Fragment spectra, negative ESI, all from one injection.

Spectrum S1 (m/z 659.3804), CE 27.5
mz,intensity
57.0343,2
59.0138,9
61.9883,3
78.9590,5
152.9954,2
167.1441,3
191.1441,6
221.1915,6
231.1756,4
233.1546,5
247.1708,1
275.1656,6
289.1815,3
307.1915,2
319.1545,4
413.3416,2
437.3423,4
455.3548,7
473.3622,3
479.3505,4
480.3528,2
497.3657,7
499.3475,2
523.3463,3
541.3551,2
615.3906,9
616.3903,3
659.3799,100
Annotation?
Assigned ions: 615.3906 C36H55O8-, 497.3657 C32H49O4-, 59.0138 C2H3O2-. Tentative composition C37H55O10-. (p = 0.62).

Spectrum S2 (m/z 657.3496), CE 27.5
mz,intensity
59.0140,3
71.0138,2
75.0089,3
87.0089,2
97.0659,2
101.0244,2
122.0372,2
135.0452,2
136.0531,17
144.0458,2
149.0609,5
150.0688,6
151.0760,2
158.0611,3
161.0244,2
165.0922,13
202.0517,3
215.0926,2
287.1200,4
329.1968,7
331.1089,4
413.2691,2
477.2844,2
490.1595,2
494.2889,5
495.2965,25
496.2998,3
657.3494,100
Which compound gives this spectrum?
Assigned ions: 495.2965 C27H43O8-, 165.0922 C10H13O2-. Likely formula C33H54O13 ([M-H]-, ion C33H53O13-). (p = 0.87).

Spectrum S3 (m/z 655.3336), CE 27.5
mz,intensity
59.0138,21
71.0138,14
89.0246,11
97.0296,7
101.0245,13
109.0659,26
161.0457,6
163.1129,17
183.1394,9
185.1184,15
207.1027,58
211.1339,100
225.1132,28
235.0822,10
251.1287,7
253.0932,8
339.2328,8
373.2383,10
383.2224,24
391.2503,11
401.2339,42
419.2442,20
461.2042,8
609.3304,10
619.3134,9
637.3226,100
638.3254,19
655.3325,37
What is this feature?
Precursor loses CH2O2 to 609.3304. Fragment formulas: 401.2339 C24H33O5-, 225.1132 C12H17O4-, 211.1339 C12H19O3-, 207.1027 C12H15O3-, 109.0659 C7H9O-, 59.0138 C2H3O2-. Tentative composition C33H51O13-. (p = 0.81).

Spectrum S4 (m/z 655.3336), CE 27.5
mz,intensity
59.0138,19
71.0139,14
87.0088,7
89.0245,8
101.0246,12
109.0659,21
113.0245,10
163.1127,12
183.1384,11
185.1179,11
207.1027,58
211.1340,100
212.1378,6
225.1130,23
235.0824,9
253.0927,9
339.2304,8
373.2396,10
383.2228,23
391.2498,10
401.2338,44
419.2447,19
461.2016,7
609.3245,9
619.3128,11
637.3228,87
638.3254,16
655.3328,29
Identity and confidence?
Precursor loses 2 H2O to 619.3128. Main product ions: 401.2338 C24H33O5-, 211.1340 C12H19O3-, 207.1027 C12H15O3-. Tentative composition C33H51O13-. (p = 0.81).

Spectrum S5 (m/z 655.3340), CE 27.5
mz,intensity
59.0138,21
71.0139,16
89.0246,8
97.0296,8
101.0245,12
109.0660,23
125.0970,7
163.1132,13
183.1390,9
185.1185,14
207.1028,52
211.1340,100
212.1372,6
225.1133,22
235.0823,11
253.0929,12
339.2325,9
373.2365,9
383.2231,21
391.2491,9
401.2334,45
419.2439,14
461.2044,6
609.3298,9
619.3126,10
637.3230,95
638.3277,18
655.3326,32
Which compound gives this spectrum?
Fragment formulas: 401.2334 C24H33O5-, 211.1340 C12H19O3-, 207.1028 C12H15O3-, 109.0660 C7H9O-. Tentative composition C33H51O13-. (p = 0.81).

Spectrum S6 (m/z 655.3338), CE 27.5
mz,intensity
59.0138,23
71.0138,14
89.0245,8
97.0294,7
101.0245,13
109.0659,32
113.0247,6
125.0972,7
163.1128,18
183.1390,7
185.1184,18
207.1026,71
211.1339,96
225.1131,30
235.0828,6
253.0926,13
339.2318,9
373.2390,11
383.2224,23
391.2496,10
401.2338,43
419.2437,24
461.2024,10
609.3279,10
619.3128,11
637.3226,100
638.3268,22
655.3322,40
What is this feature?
Peaks explained: 401.2338 C24H33O5-, 211.1339 C12H19O3-, 207.1026 C12H15O3-, 109.0659 C7H9O-. Tentative composition C33H51O13-. (p = 0.81).

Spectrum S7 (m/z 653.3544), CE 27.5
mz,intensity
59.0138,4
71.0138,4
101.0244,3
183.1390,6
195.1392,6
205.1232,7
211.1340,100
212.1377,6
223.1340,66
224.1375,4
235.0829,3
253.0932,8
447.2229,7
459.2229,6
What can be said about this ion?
Fragment formulas: 253.0932 C9H17O8-, 223.1340 C13H19O3-, 211.1340 C12H19O3-, 205.1232 C13H17O2-, 195.1392 C12H19O2-, 183.1390 C11H19O2-. Likely formula C34H54O12 ([M-H]-, ion C34H53O12-). (p = 0.75).

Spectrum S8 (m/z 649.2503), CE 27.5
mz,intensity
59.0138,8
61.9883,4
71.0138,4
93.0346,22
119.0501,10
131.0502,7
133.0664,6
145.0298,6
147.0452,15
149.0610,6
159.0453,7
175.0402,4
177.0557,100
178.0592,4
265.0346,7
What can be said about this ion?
Tentative composition C32H41O14-. (p = 0.76).

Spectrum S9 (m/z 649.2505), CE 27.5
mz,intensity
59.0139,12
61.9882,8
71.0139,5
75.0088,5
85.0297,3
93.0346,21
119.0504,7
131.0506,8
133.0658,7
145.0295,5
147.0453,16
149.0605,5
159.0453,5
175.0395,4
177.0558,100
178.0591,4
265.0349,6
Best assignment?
Peaks explained: 177.0558 C10H9O3-, 147.0453 C9H7O2-, 131.0506 C9H7O-, 119.0504 C8H7O-, 93.0346 C6H5O-, 59.0139 C2H3O2-. Tentative composition C32H41O14-. (p = 0.76).

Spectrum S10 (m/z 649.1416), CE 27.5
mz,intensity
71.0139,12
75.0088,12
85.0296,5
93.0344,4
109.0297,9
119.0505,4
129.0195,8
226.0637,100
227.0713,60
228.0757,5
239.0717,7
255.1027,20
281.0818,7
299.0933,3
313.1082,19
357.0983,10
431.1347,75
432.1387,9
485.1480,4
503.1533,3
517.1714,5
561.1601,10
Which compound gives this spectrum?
By mass alone: 129.0195 C5H5O4-, 109.0297 C6H5O2-, 75.0088 C2H3O3-, 71.0139 C3H3O2-.

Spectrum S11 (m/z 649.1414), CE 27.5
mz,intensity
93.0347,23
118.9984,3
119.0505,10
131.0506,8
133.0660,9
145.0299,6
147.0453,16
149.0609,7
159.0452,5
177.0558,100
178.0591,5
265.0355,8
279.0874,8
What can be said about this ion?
By mass alone: 133.0660 C9H9O-, 93.0347 C6H5O-.

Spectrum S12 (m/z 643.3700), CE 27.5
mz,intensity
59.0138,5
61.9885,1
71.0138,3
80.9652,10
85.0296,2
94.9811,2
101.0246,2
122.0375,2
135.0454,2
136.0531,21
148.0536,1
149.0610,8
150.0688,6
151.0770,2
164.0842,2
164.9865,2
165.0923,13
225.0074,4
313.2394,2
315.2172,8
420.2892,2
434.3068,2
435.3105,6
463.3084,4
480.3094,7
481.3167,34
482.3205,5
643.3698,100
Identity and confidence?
Precursor loses C6H12O6 to 463.3084. By mass alone: 71.0138 C3H3O2-, 59.0138 C2H3O2-.

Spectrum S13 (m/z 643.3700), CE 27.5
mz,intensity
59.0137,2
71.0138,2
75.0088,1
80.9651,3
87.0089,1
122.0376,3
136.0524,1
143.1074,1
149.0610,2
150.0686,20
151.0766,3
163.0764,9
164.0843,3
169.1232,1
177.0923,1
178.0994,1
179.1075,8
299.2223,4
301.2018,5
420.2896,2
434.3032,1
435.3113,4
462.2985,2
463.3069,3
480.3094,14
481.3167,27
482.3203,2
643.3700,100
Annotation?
Precursor loses C6H12O6 to 463.3069. Fragment formulas: 463.3069 C27H43O6-, 179.1075 C11H15O2-, 163.0764 C10H11O2-, 151.0766 C9H11O2-, 149.0610 C9H9O2-, 59.0137 C2H3O2-. Likely formula C33H56O12 ([M-H]-, ion C33H55O12-). (p = 0.97).

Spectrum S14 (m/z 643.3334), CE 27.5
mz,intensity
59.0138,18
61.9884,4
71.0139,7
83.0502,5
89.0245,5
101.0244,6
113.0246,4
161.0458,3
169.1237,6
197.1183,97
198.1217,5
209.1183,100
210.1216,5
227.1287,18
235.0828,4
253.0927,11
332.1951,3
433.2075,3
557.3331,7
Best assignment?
Likely formula C32H52O13 ([M-H]-, ion C32H51O13-). (p = 0.72).

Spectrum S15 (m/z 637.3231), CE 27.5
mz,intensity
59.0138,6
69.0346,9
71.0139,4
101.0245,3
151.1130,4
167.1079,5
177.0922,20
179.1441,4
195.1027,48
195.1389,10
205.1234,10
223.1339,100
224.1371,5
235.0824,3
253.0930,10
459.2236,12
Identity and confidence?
Fragment formulas: 253.0930 C9H17O8-, 223.1339 C13H19O3-, 205.1234 C13H17O2-, 195.1389 C12H19O2-, 195.1027 C11H15O3-, 177.0922 C11H13O2-. Tentative composition C33H49O12-. (p = 0.81).

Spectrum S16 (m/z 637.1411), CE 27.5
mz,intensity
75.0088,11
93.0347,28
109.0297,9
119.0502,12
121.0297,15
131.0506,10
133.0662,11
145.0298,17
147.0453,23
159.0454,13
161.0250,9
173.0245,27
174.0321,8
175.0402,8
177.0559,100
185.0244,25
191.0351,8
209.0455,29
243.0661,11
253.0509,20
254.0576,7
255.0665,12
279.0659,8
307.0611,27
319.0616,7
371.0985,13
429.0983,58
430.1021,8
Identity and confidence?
By mass alone: 119.0502 C8H7O-, 109.0297 C6H5O2-, 93.0347 C6H5O-, 75.0088 C2H3O3-.

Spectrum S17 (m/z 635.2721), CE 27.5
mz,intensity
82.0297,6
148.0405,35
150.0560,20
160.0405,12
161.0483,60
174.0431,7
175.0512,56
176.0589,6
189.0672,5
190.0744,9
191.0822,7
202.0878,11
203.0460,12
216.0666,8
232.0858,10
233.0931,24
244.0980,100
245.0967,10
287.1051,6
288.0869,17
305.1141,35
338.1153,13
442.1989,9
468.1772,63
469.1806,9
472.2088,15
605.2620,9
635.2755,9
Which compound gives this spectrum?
Assigned ions: 244.0980 C14H14NO3-, 233.0931 C12H13N2O3-, 175.0512 C9H7N2O2-, 161.0483 C7H5N4O-, 150.0560 C8H8NO2-, 148.0405 C8H6NO2-. Tentative composition C33H39N4O9-. (p = 0.59).

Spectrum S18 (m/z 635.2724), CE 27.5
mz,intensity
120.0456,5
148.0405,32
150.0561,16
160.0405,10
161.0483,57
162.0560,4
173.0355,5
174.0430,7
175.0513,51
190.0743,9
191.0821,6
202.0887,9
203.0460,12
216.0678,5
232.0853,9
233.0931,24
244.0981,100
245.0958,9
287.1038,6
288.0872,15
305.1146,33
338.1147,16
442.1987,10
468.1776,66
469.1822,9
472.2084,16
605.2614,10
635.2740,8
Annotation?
Assigned ions: 305.1146 C15H17N2O5-, 244.0981 C14H14NO3-, 175.0513 C9H7N2O2-. Tentative composition C33H39N4O9-. (p = 0.59).

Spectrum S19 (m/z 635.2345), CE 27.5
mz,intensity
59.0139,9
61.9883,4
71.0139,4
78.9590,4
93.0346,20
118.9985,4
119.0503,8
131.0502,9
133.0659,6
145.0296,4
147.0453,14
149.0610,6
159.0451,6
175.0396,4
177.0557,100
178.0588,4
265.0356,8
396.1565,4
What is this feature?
Peaks explained: 177.0557 C10H9O3-, 93.0346 C6H5O-. Tentative composition C31H39O14-. (p = 0.78).

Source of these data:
Organism listed for the study: Nephrolepis auriculata
Acquired on: Q Exactive
Title: Reference metabolome of Nephrolepis auriculata, several tissues, redundant spectra removed
